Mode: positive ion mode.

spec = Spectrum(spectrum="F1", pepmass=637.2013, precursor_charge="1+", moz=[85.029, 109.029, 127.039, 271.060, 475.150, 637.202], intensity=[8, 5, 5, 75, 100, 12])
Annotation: Precursor loses C6H10O5 to 475.150. Small ions: 127.039 C6H7O3+, 109.029 C6H5O2+, 85.029 C4H5O2+. No confident formula. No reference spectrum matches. Retention time: 4.4 min.

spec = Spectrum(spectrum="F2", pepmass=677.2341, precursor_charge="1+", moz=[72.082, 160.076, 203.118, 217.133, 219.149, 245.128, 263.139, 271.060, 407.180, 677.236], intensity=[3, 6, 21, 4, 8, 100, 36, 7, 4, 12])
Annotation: Ranked ion formulas (unconfirmed): C35H37N2O12+ (score 0.12, explains 94%). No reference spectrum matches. Retention time: 4.4 min.

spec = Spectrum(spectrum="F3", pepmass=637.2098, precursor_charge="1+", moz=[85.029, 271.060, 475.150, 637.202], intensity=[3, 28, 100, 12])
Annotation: Ion formula probably C28H38NaO15+. Another ion of the same compound would help confirm this. Some main peaks are unassigned, so the spectrum may be mixed. Retention time: 4.4 min.

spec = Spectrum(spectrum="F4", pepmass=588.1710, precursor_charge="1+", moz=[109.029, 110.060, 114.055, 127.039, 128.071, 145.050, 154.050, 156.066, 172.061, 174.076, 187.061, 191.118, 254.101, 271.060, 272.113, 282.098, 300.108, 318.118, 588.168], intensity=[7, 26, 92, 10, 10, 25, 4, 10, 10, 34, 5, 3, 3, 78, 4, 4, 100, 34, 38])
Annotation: Ranked ion formulas (unconfirmed): C28H30NO13+ (score 0.81, explains 96%). If C28H30NO13+: assigned ions: 318.118 C13H20NO8+, 300.108 C13H18NO7+, 271.060 C15H11O5+, 187.061 C8H11O5+, 174.076 C7H12NO4+, 172.061 C7H10NO4+, 156.066 C7H10NO3+, 154.050 C7H8NO3+, 145.050 C6H9O4+, 127.039 C6H7O3+, 109.029 C6H5O2+. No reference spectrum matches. Retention time: 4.4 min.

spec = Spectrum(spectrum="F5", pepmass=618.1818, precursor_charge="1+", moz=[128.071, 142.086, 186.076, 187.060, 188.092, 287.055, 296.113, 314.123, 332.134, 572.175, 618.181], intensity=[54, 4, 5, 4, 9, 100, 6, 14, 18, 4, 37], label=["C6H10NO2+", "", "C8H12NO4+", "C8H11O5+", "C8H14NO4+", "C15H11O6+", "C14H18NO6+", "C14H20NO7+", "C14H22NO8+", "C28H30NO12+ (CH2O2 lost)", "C29H32NO14+ (precursor)"])
Annotation: C29H32NO14+; most likely C29H31NO14 as [M+H]+. No structure assigned. Retention time: 4.4 min.

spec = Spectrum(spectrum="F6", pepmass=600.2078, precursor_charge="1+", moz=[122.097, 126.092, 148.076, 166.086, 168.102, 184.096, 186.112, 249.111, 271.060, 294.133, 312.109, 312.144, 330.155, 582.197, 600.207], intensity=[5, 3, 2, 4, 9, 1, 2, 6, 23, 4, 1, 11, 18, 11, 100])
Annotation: Precursor loses H2O to 582.197. Ranked ion formulas (unconfirmed): C30H34NO12+ (score 0.82, explains 98%). The first would be C30H33NO12 as [M+H]+. If C30H34NO12+: peaks explained: 582.197 C30H32NO11+, 330.155 C15H24NO7+, 312.144 C15H22NO6+, 294.133 C15H20NO5+, 271.060 C15H11O5+, 249.111 C14H17O4+, 186.112 C9H16NO3+, 184.096 C9H14NO3+, 168.102 C9H14NO2+, 166.086 C9H12NO2+, 148.076 C9H10NO+, 126.092 C7H12NO+, 122.097 C8H12N+. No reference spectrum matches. Retention time: 4.5 min.

spec = Spectrum(spectrum="F7", pepmass=616.2025, precursor_charge="1+", moz=[142.086, 202.107, 271.060, 328.137, 346.149, 556.181, 616.201], intensity=[100, 5, 30, 5, 16, 11, 47], label=["", "C9H16NO4+", "C15H11O5+", "", "C15H24NO8+", "C28H30NO11+ (C2H4O2 lost)", "C30H34NO13+ (precursor)"])
Annotation: Ion formula C30H34NO13+; adduct and structure open. A better scan would help confirm this. Retention time: 4.5 min.

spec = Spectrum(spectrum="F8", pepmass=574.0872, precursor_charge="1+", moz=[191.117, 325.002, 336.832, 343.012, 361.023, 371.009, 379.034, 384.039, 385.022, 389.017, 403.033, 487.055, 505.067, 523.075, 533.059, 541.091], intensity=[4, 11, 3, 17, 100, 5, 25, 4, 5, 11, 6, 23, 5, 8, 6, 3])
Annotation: Ranked ion formulas (unconfirmed): C22H24NO15S+ (score 0.82, explains 91%). If C22H24NO15S+: assigned ions: 533.059 C20H21O15S+, 505.067 C19H21O14S+, 487.055 C19H19O13S+, 403.033 C15H15O11S+, 389.017 C14H13O11S+, 385.022 C15H13O10S+, 379.034 C13H15O11S+, 371.009 C10H11O15+, 361.023 C13H13O10S+, 343.012 C13H11O9S+, 325.002 C13H9O8S+. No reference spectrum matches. Retention time: 4.6 min.

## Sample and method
Species: Genista tinctoria
MS platform: Orbitrap Fusion
Setting: botanical garden, adult live plants
Data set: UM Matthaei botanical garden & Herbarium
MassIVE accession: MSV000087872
